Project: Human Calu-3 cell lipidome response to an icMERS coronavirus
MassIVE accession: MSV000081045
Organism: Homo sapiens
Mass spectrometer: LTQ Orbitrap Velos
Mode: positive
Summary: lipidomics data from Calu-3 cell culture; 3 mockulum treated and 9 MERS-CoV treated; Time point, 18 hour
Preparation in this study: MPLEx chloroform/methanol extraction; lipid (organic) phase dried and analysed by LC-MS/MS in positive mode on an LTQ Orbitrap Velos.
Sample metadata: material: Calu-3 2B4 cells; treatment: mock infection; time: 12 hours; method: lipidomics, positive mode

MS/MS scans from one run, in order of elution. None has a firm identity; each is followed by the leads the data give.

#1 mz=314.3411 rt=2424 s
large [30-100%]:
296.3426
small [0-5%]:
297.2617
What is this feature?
Ion formula probably C20H44NO+. This scan alone may not settle the call.

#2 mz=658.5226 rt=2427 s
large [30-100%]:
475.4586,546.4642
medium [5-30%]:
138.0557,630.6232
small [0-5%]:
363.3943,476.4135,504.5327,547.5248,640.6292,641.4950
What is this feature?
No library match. Formula: undetermined. By mass alone: 138.0557 C7H8NO2+.

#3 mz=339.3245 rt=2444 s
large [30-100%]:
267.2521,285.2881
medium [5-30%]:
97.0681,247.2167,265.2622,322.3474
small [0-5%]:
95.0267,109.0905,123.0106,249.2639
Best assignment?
Composition C22H43O2+; not identified further. This scan alone may not settle the call.

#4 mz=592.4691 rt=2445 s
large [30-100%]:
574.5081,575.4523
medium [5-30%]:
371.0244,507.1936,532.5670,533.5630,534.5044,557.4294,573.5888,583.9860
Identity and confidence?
Composition C32H67NO6P+; not identified further. This scan alone may not settle the call. Much of the strong signal is not assigned to this ion.

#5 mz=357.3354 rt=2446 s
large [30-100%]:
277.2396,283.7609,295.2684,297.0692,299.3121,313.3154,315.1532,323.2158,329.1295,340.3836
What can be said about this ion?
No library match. Formula: undetermined.

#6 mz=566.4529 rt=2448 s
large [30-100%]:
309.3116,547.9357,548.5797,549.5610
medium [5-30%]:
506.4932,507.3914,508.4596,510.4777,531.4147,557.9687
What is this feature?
Composition C30H65NO6P+; not identified further. This scan alone may not settle the call.

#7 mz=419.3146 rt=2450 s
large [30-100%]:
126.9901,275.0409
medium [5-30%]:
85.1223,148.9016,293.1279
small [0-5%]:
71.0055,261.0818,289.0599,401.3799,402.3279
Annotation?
Ion formula probably C26H43O4+. This scan alone may not settle the call. Much of the strong signal is not assigned to this ion.

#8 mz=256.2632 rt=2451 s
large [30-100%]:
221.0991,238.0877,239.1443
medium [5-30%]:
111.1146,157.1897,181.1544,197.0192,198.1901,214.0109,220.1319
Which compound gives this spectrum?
Ion formula probably C16H34NO+. This scan alone may not settle the call. Much of the strong signal is not assigned to this ion.

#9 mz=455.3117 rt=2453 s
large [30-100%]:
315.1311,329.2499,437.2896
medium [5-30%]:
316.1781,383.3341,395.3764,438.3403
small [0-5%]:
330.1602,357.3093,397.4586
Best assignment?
Ion formula probably C27H44NaO4+. This scan alone may not settle the call.

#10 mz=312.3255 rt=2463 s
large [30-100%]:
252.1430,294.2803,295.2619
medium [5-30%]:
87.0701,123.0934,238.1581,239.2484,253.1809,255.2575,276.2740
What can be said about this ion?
Ion formula probably C20H42NO+. This scan alone may not settle the call. Much of the strong signal is not assigned to this ion.

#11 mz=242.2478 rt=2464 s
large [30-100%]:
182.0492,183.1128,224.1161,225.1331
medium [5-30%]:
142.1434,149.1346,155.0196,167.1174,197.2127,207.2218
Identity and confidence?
Ion formula probably C15H32NO+. This scan alone may not settle the call. Much of the strong signal is not assigned to this ion.

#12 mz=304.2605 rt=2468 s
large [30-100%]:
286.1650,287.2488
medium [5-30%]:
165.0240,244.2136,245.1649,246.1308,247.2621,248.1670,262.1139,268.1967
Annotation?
Composition C18H35NNaO+; not identified further. Another ion of the same compound would help confirm this. Much of the strong signal is not assigned to this ion.

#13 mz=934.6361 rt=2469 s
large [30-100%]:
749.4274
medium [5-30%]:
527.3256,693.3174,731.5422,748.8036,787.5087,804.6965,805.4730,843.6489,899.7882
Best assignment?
Ion formula probably C56H88NO10+. This scan alone may not settle the call.

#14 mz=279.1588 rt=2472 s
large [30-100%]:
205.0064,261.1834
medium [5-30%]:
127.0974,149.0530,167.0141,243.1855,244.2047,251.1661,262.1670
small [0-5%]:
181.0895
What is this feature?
Composition C16H23O4+; not identified further. This scan alone may not settle the call. Much of the strong signal is not assigned to this ion.

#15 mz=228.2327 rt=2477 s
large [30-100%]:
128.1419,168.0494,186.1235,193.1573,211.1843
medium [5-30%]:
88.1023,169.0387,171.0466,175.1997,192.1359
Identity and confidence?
Ion formula probably C14H30NO+. This scan alone may not settle the call. Much of the strong signal is not assigned to this ion.

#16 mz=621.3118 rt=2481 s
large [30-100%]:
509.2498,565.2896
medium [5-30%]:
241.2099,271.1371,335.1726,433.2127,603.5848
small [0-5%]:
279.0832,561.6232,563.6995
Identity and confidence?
Composition C33H51O7P2+; not identified further. This scan alone may not settle the call.

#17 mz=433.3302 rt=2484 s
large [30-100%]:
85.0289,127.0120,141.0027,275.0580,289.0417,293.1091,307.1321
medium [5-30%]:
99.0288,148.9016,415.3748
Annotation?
Ion formula probably C27H45O4+. Another ion of the same compound would help confirm this. Much of the strong signal is not assigned to this ion.

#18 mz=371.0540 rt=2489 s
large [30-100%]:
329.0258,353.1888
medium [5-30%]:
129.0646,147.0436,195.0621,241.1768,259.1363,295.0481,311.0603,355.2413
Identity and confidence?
Likely metal adduct ion. This scan alone may not settle the call. Confidence 0.76.

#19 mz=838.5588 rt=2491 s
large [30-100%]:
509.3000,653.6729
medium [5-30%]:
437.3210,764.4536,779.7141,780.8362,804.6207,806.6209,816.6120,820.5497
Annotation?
Ion formula probably C46H81NO10P+. This scan alone may not settle the call.

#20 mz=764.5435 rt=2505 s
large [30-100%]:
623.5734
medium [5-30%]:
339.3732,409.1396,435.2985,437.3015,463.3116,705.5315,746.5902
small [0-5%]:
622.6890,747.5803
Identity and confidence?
Ion formula probably C40H79NO10P+. This scan alone may not settle the call.

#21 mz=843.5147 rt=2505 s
large [30-100%]:
120.9663,339.2899 [C21H39O3+],385.2743 [C25H37O3+],407.2562,459.2491 [C21H41NaO7P+],505.2334
medium [5-30%]:
195.0029 [C3H9NaO6P+],361.2723 [C21H38NaO3+]
small [0-5%]:
184.0739,487.2202
Best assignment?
Ion formula probably C46H77NaO10P+.

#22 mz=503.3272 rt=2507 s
large [30-100%]:
363.1722 [C20H28O4P+],391.2034 [C22H32O4P+],447.2663 [C26H40O4P+ (loss of C4H8)]
medium [5-30%]:
307.1099 [C16H20O4P+],335.1408 [C18H24O4P+]
small [0-5%]:
251.0479,264.2694,419.2354,503.3262 [C30H48O4P+ precursor]
Best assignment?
Tentatively bis(2,4-ditert-butylphenyl) ethyl phosphate, CCOP(=O)(Oc1ccc(C(C)(C)C)cc1C(C)(C)C)Oc1ccc(C(C)(C)C)cc1C(C)(C)C (C30H47O4P, [M+H]+). Class: Organic phosphoric acids and derivatives. Confidence 0.66.
Chance of each structure for C30H47O4P [M+H]+: 0.66 bis(2,4-ditert-butylphenyl) ethyl phosphate, CCOP(=O)(Oc1ccc(C(C)(C)C)cc1C(C)(C)C)Oc1ccc(C(C)(C)C)cc1C(C)(C)C; 0.34 other

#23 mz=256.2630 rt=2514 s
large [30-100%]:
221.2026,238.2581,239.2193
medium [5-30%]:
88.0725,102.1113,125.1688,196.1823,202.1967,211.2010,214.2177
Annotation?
Ion formula probably C16H34NO+. Much of the strong signal is not assigned to this ion.

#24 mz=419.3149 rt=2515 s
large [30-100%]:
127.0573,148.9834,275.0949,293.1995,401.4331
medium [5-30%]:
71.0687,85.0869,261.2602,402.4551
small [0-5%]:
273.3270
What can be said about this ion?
Composition C26H43O4+; not identified further. This scan alone may not settle the call. Much of the strong signal is not assigned to this ion.

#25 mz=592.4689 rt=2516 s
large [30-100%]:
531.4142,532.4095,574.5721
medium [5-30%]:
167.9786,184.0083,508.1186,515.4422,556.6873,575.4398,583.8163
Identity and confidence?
Composition C32H67NO6P+; not identified further. This scan alone may not settle the call.

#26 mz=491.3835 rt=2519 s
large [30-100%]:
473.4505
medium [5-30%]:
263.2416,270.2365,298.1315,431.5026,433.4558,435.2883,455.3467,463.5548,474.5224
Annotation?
Ion formula probably C29H51N2O4+. This scan alone may not settle the call.

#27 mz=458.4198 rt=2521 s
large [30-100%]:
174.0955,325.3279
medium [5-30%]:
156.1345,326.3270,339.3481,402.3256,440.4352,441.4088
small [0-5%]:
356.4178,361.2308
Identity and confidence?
Composition C27H56NO4+; not identified further. This scan alone may not settle the call. Much of the strong signal is not assigned to this ion.

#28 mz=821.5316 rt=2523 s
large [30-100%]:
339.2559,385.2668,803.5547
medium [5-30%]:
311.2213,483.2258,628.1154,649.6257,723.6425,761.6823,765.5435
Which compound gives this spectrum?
Ion formula probably C46H78O10P+.

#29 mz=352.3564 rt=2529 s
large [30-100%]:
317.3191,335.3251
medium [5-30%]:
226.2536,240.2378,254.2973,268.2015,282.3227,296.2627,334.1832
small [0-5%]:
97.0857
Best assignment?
Ion formula probably C23H46NO+. This scan alone may not settle the call.

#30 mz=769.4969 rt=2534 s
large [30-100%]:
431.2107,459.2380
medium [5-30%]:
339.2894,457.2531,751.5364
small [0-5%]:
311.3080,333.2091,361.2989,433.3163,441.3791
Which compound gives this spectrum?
Ion formula probably C40H75NaO10P+. Another ion of the same compound would help confirm this.
